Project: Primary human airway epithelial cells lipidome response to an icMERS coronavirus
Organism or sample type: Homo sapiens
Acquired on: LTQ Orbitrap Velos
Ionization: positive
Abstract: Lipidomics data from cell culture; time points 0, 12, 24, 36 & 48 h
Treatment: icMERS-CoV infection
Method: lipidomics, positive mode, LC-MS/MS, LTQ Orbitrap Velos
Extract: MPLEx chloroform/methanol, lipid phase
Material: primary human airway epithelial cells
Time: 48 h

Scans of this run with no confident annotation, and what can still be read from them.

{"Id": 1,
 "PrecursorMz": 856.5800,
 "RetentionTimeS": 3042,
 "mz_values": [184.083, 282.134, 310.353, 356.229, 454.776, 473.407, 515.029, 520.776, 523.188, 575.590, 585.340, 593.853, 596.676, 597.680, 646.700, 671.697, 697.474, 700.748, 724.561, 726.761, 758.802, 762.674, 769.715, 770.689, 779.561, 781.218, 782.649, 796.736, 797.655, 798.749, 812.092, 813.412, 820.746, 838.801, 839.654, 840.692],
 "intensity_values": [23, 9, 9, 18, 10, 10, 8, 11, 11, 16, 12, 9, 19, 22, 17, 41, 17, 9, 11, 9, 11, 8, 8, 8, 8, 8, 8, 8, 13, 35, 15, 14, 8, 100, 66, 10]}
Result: Ion formula probably C50H83NO8P+. Some main peaks are unassigned, so the spectrum may be mixed.

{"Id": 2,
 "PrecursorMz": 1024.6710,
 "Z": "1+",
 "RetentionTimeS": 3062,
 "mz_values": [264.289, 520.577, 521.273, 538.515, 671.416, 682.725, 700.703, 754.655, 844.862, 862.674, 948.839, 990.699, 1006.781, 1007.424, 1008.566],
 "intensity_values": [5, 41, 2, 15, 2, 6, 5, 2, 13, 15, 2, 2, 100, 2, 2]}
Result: Ion formula probably C52H98NO18+. Some main peaks are unassigned, so the spectrum may be mixed.

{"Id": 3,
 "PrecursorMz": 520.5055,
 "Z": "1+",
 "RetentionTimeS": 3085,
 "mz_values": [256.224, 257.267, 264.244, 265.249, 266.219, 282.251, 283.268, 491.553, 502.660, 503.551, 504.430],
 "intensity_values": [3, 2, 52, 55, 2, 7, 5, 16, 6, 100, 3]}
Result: Ion formula C34H66NO2+; adduct and structure open. A better scan would help confirm this. Some main peaks are unassigned, so the spectrum may be mixed.

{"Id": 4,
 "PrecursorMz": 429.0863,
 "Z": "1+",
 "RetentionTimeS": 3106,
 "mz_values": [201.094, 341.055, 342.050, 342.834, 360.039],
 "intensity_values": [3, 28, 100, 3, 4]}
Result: Reads as siloxane background ion. A better scan would help confirm this.

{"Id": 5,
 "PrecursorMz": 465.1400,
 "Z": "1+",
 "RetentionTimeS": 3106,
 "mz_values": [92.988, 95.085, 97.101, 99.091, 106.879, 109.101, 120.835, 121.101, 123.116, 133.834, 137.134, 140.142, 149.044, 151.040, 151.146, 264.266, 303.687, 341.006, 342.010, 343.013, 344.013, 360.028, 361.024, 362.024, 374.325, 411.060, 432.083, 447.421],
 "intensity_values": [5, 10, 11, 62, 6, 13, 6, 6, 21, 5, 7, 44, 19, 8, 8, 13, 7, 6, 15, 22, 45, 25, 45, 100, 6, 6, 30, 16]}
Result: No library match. No confident formula. Fragments with one fitting formula: 140.142 C9H18N+, 123.116 C9H15+, 109.101 C8H13+, 99.091 C5H11N2+, 97.101 C7H13+.

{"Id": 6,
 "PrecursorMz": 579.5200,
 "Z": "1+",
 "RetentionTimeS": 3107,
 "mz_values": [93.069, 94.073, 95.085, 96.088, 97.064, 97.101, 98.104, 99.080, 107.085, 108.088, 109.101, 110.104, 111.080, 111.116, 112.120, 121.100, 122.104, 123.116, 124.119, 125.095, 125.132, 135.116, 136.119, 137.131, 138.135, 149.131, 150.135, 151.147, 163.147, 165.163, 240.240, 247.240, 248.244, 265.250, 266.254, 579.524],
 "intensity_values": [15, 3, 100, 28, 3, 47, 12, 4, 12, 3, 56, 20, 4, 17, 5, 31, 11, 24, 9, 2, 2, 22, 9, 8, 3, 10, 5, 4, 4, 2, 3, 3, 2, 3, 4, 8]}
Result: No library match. No confident formula. Fragments with one fitting formula: 123.116 C9H15+, 121.100 C9H13+, 109.101 C8H13+, 97.101 C7H13+, 95.085 C7H11+.

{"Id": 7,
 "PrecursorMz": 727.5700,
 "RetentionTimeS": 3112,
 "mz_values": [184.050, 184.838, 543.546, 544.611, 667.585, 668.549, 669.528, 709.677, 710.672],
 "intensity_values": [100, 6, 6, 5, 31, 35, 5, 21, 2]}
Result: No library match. Tentative formulas, best first: C41H80N2O6P+, score 0.27.

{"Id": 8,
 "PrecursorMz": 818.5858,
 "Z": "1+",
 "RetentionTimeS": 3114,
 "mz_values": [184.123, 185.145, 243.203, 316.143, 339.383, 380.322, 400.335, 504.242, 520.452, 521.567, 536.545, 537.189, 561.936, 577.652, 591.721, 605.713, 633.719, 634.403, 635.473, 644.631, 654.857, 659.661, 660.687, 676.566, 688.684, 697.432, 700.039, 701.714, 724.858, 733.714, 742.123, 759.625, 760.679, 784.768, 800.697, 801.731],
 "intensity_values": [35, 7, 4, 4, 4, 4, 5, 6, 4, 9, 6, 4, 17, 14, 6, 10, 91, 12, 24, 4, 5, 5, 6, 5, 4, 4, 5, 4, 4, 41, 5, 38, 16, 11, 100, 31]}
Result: Ion formula probably C44H85NO10P+. Some main peaks are unassigned, so the spectrum may be mixed.
